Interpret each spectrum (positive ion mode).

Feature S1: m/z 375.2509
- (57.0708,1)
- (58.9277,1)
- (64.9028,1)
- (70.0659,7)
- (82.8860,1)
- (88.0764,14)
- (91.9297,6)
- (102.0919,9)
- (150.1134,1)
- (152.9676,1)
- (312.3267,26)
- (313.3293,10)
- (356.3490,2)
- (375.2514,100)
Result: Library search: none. No formula scored well. By mass alone: 88.0764 C4H10NO+, 70.0659 C4H8N+, 57.0708 C4H9+. Often a marker: 70.0659 (proline immonium); isomers are possible. Elutes at 226 s.

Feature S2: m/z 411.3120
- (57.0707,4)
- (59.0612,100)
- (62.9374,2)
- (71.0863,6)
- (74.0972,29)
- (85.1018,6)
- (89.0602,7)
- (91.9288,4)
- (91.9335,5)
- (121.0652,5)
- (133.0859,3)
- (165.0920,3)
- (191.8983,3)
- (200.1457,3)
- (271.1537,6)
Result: Tentative composition C24H43O5+. Another ion of the same compound would help confirm this. Some main peaks are unassigned, so the spectrum may be mixed. Elutes at 237 s.

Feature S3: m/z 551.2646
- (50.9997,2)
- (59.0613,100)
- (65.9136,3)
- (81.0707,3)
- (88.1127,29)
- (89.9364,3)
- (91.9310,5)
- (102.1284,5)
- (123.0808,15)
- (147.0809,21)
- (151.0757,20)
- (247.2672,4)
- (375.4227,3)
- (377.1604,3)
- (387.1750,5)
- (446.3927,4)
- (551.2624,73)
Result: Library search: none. No formula scored well. By mass alone: 102.1284 C6H16N+, 88.1127 C5H14N+, 59.0613 C2H7N2+. Elutes at 274 s.

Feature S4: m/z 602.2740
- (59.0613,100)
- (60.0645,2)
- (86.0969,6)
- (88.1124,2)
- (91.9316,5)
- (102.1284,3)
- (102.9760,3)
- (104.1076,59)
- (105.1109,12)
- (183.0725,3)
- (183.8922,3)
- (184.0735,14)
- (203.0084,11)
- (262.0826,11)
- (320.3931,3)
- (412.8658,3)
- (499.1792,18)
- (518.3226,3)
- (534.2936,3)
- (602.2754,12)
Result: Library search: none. No formula scored well. By mass alone: 104.1076 C5H14NO+, 86.0969 C5H12N+, 59.0613 C2H7N2+. Often a marker: 104.1076 (choline); isomers are possible. Elutes at 235 s.

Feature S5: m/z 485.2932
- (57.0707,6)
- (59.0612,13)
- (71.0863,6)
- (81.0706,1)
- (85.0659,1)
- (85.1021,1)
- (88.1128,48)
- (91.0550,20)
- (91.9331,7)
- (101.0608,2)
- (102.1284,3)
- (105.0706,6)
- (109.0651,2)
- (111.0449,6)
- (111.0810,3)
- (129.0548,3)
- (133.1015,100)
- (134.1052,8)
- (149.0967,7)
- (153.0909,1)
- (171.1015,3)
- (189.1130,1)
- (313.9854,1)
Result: Likely CCCc1ccc(C2OC(C(O)CO)C3OC(c4ccc(CCC)cc4)OC(CCC)C3O2)cc1 (C29H40O6, [M+H]+). Likely class: Benzene and substituted derivatives. Elutes at 225 s.
Peak assignments: 57.0707: C4H9+; 71.0863: C5H11+; 91.0550: C7H7+ benzyl/tropylium; 105.0706: C8H9+; 111.0449: C6H7O2+; 133.1015: C10H13+; 149.0967: C10H13O+
Ranked candidates for C29H40O6 [M+H]+: CCCc1ccc(C2OC(C(O)CO)C3OC(c4ccc(CCC)cc4)OC(CCC)C3O2)cc1, p=0.76; other, p=0.24

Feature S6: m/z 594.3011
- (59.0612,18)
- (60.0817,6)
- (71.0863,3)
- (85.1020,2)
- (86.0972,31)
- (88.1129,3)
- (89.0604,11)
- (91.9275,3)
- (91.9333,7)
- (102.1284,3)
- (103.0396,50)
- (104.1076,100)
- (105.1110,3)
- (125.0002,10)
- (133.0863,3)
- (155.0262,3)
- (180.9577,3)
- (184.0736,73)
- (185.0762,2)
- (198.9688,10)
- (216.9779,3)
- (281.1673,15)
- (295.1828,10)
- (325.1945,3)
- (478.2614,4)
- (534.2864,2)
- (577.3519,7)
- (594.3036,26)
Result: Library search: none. No formula scored well. By mass alone: 104.1076 C5H14NO+, 103.0396 C4H7O3+, 89.0604 C4H9O2+, 86.0972 C5H12N+, 60.0817 C3H10N+, 59.0612 C2H7N2+. Often a marker: 104.1076 (choline); isomers are possible. Elutes at 236 s.

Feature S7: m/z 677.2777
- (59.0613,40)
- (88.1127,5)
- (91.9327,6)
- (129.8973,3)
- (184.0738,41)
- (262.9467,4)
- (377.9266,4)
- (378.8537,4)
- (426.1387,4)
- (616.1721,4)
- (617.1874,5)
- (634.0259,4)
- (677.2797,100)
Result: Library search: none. No formula scored well. By mass alone: 88.1127 C5H14N+, 59.0613 C2H7N2+. Elutes at 289 s.

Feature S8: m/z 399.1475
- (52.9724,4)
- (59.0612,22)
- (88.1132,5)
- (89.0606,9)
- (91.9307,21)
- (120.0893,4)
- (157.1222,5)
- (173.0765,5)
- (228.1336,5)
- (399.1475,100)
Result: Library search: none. No formula scored well. By mass alone: 89.0606 C4H9O2+, 88.1132 C5H14N+, 59.0612 C2H7N2+. Often a marker: 89.0606 (polyethylene glycol unit); isomers are possible. Elutes at 267 s.

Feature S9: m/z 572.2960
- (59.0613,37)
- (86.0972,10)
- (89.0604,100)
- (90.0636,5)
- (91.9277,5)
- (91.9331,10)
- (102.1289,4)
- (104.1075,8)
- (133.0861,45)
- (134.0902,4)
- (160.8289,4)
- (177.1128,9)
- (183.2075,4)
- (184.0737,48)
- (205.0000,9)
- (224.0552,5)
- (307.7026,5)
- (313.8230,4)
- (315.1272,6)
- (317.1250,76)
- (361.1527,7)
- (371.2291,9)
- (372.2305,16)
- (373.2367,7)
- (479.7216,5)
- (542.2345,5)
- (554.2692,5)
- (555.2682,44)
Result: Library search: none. No formula scored well. By mass alone: 104.1075 C5H14NO+, 89.0604 C4H9O2+, 86.0972 C5H12N+, 59.0613 C2H7N2+. Often a marker: 89.0604 (polyethylene glycol unit); isomers are possible. Elutes at 252 s.

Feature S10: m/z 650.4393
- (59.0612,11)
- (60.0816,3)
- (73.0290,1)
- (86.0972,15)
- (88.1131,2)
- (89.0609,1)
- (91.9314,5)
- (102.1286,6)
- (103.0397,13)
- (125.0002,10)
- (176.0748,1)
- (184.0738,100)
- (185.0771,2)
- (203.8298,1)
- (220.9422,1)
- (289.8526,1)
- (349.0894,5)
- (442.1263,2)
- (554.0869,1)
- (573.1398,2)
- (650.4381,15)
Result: Tentatively the lipid PC 25:1;O (C33H65NO9P, [M]+). Elutes at 272 s.
Peak assignments: 86.0972: C5H12N+; 102.1286: C6H16N+; 103.0397: C4H7O3+; 125.0002: C2H6O4P+; 650.4381: precursor

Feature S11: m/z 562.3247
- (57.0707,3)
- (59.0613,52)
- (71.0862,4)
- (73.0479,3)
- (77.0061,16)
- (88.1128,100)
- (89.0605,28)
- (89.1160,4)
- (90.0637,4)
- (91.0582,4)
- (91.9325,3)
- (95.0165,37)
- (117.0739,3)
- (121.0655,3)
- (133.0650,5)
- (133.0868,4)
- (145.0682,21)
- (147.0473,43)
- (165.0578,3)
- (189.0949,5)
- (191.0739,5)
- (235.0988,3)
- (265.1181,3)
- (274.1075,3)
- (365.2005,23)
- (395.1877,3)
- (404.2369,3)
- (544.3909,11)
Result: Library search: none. No formula scored well. By mass alone: 89.0605 C4H9O2+, 88.1128 C5H14N+, 59.0613 C2H7N2+. Often a marker: 89.0605 (polyethylene glycol unit); isomers are possible. Elutes at 225 s.

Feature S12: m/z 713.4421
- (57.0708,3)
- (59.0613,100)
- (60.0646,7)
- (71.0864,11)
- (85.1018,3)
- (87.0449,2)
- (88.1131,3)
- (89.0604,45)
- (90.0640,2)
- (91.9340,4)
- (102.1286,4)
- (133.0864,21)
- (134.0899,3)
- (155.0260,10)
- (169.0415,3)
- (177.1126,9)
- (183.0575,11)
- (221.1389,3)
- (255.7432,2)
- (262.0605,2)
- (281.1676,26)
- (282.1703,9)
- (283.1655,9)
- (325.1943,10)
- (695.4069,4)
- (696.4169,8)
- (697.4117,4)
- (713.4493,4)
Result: Tentative composition C36H66NaO12+. Another ion of the same compound would help confirm this. Some main peaks are unassigned, so the spectrum may be mixed. Elutes at 213 s.

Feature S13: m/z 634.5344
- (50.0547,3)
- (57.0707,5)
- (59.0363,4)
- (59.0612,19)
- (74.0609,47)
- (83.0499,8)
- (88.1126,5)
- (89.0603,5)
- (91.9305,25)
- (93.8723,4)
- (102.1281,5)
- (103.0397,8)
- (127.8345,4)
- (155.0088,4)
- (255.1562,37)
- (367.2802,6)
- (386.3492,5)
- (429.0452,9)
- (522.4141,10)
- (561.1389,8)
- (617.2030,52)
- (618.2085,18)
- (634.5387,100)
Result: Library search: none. No formula scored well. By mass alone: 103.0397 C4H7O3+, 102.1281 C6H16N+, 89.0603 C4H9O2+, 88.1126 C5H14N+, 74.0609 C3H8NO+, 59.0612 C2H7N2+, 57.0707 C4H9+. Elutes at 263 s.

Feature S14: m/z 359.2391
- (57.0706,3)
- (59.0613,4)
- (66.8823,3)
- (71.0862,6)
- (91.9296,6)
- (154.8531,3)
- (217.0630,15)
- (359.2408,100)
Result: The ion is C17H36NaO6+. Another ion of the same compound would help confirm this. Elutes at 237 s.

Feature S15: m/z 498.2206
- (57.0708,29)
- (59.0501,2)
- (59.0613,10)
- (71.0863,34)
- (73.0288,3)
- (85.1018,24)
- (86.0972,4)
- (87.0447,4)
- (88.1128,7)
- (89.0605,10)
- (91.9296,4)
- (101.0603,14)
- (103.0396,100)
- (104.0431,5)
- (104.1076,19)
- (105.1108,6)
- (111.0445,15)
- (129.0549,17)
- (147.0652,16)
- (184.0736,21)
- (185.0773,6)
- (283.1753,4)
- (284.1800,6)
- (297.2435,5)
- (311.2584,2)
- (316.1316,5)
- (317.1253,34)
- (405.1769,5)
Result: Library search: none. No formula scored well. By mass alone: 104.1076 C5H14NO+, 103.0396 C4H7O3+, 89.0605 C4H9O2+, 88.1128 C5H14N+, 85.1018 C6H13+, 71.0863 C5H11+, 59.0613 C2H7N2+, 57.0708 C4H9+. Often a marker: 104.1076 (choline); isomers are possible. Elutes at 285 s.

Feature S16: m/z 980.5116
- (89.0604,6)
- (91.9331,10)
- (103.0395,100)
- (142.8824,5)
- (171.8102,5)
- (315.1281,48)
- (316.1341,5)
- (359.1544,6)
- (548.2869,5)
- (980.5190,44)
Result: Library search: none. No formula scored well. By mass alone: 103.0395 C4H7O3+, 89.0604 C4H9O2+. Elutes at 224 s.

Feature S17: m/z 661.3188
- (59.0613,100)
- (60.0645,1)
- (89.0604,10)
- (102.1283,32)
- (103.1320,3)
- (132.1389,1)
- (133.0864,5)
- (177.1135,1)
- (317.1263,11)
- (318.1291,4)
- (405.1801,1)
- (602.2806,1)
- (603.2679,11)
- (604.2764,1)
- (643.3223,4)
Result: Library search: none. No formula scored well. By mass alone: 102.1283 C6H16N+, 89.0604 C4H9O2+, 59.0613 C2H7N2+. Elutes at 238 s.

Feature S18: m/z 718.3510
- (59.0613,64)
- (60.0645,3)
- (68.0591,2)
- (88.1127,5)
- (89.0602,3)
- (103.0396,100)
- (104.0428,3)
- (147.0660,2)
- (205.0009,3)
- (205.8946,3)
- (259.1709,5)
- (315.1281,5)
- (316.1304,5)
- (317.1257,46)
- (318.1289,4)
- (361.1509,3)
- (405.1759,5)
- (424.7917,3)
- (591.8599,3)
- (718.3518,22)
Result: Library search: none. No formula scored well. By mass alone: 103.0396 C4H7O3+, 59.0613 C2H7N2+. Elutes at 259 s.

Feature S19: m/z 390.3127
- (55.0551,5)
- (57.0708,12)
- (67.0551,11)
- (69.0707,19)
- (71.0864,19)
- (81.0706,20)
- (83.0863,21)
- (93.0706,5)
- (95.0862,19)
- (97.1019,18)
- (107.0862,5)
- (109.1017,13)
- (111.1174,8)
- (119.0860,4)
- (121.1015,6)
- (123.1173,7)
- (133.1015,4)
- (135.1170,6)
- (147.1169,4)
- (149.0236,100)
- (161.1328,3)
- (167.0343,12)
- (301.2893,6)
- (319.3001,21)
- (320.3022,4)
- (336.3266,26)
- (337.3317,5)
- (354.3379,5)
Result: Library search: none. Candidate ion formulas, none certain: C21H45NO3P+ 0.45. By mass alone: 135.1170 C10H15+, 123.1173 C9H15+, 121.1015 C9H13+, 111.1174 C8H15+, 109.1017 C8H13+, 97.1019 C7H13+, 95.0862 C7H11+, 83.0863 C6H11+, 81.0706 C6H9+, 71.0864 C5H11+, 69.0707 C5H9+, 67.0551 C5H7+, 57.0708 C4H9+. Elutes at 270 s.

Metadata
Species: Homo sapiens
Acquired on: Q-Exactive
Preparation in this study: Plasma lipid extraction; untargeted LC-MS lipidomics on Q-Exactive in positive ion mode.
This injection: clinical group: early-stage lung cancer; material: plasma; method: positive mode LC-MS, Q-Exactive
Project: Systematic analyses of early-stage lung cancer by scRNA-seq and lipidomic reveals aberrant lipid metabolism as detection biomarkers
